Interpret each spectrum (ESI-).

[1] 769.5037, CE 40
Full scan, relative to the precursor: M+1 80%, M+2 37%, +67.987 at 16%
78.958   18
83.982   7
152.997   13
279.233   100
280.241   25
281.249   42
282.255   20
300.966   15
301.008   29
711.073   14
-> Composition C42H74O10P-; not identified further. Elutes at 9.5 min.

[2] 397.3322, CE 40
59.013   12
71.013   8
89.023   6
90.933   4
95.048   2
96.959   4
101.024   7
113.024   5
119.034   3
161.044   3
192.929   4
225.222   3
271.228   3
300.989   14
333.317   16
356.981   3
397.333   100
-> Unknown. The spectrum may be mixed. Elutes at 9.5 min.

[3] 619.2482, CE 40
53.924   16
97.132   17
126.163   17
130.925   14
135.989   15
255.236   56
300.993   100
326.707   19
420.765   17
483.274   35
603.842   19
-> Ranked ion formulas (unconfirmed): C35H40FN2O3S2-, score 0.11. The spectrum may be mixed. Elutes at 9.5 min.

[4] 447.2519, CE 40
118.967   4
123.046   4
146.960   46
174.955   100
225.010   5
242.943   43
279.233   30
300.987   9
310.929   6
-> Ion C22H40O7P-, likely [M-H]- of C22H41O7P; structure open. Some main peaks are unassigned, so the spectrum may be mixed. The spectrum may be mixed. Elutes at 9.5 min.

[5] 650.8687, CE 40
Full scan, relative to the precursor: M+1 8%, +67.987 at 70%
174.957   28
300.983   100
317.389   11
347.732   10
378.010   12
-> Reads as inorganic or metal-containing ion. Estimated probability 0.65. Elutes at 9.5 min.

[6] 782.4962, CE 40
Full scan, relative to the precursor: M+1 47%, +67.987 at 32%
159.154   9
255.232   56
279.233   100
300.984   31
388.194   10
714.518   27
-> Best ion formula, uncertain: C42H73NO10P-. This scan alone may not settle the call. Elutes at 9.5 min.

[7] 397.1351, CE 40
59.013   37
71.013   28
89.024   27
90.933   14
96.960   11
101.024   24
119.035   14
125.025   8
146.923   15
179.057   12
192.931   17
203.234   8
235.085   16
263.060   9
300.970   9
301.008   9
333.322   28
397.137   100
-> Composition C15H25O12-; not identified further. This scan alone may not settle the call. The spectrum may be mixed. Elutes at 9.5 min.

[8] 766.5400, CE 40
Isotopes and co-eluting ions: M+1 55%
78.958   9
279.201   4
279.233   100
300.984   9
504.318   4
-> Composition C43H77NO8P-; not identified further. This scan alone may not settle the call. Elutes at 9.6 min.

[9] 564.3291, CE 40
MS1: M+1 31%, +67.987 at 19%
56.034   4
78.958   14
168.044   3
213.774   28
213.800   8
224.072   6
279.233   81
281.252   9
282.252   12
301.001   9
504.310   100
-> Composition C27H51NO9P-; not identified further. This scan alone may not settle the call. Elutes at 9.6 min.

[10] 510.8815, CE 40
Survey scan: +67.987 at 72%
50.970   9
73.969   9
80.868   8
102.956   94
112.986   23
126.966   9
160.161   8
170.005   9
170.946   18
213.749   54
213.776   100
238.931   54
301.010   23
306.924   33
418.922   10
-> Reads as inorganic or metal-containing ion. Estimated probability 0.65. Elutes at 9.6 min.

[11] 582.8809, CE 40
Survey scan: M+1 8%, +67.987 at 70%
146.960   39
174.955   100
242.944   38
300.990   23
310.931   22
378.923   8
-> Reads as inorganic or metal-containing ion. Estimated probability 0.80. Elutes at 9.6 min.

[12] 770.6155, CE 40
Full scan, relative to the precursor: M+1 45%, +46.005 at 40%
59.013   61 C2H3O2-
71.013   30 C3H3O2-
78.958   11
89.018   9
89.024   36 C3H5O3-
101.024   24 C4H5O3-
119.035   17 C4H7O4-
152.996   10
159.100   9
279.237   24
280.239   16
281.249   14
300.997   100
590.558   18
598.683   9
712.279   15
741.377   10
-> Best ion formula, uncertain: C44H84NO9-. Estimated probability 0.88. Elutes at 9.6 min.

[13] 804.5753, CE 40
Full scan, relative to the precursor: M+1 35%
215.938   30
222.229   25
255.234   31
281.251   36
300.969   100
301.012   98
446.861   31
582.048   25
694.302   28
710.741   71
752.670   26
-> Best ion formula, uncertain: C43H83NO10P-. Some main peaks are unassigned, so the spectrum may be mixed. Elutes at 9.6 min.

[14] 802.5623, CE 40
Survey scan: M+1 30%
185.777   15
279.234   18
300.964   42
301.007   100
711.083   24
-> Composition C43H81NO10P-; not identified further. This scan alone may not settle the call. Elutes at 9.6 min.

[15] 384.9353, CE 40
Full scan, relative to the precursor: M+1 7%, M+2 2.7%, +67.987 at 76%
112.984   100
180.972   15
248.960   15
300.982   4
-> Likely salt cluster ion: C6O6F9Na2-. Estimated probability 0.96. Elutes at 9.6 min.

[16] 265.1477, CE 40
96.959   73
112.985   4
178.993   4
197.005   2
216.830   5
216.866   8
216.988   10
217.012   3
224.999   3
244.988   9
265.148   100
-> Ranked ion formulas (unconfirmed): C12H25O4S-, score 0.12. Elutes at 9.6 min.

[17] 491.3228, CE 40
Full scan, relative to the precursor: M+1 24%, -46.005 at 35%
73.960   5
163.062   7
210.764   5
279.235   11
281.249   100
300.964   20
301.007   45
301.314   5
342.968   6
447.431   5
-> Composition C25H47O9-; not identified further. Elutes at 9.6 min.

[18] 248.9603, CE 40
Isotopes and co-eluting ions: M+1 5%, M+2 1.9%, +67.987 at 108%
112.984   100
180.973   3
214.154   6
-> Composition C10H2O6P-; not identified further. Possibly formed in the source. Some main peaks are unassigned, so the spectrum may be mixed. Elutes at 9.6 min.

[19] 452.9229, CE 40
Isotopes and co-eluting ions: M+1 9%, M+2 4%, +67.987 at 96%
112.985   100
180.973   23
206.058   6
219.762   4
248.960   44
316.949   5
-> Reads as inorganic or metal-containing ion. Estimated probability 0.80. Elutes at 9.6 min.

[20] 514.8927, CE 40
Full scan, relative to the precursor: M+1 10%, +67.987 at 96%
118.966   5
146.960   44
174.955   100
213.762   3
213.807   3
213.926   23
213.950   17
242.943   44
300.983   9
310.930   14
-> Reads as inorganic or metal-containing ion. This scan alone may not settle the call. Estimated probability 0.78. Elutes at 9.6 min.

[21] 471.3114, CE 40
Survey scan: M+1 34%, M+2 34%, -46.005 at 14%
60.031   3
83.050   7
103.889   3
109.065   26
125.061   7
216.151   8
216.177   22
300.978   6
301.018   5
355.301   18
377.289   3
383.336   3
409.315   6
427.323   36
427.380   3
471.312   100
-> Unassigned. Elutes at 9.6 min.

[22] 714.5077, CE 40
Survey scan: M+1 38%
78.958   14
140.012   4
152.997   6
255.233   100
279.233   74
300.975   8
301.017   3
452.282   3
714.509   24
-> Composition C39H73NO8P-; not identified further. This scan alone may not settle the call. Elutes at 9.6 min.

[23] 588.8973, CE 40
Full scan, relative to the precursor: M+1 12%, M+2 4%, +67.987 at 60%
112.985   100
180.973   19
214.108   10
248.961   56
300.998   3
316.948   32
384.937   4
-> Reads as inorganic or metal-containing ion. Estimated probability 0.80. Elutes at 9.6 min.

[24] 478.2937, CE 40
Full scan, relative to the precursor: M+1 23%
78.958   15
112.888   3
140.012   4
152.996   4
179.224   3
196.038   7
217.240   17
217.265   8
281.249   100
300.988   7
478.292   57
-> Composition C23H45NO7P-; not identified further. This scan alone may not settle the call. Elutes at 9.6 min.

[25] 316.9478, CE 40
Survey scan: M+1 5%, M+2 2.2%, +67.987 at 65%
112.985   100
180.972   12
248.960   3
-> Composition C13H2O8P-; not identified further. Possibly formed in the source. Some main peaks are unassigned, so the spectrum may be mixed. Elutes at 9.7 min.

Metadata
Organism or sample type: Triticum aestivum
Instrument: Thermo Q Exactive HF-X Orbitrap
Run details: material: grain; strain: Zhengmai 7698; extract: 80% methanol; method: negative polarity, C18; sample source: wheat grains; chromatography: Reversed phase; Thermo Hypersil GOLD C18 (100 x 2.1mm, 1.9um)
Project: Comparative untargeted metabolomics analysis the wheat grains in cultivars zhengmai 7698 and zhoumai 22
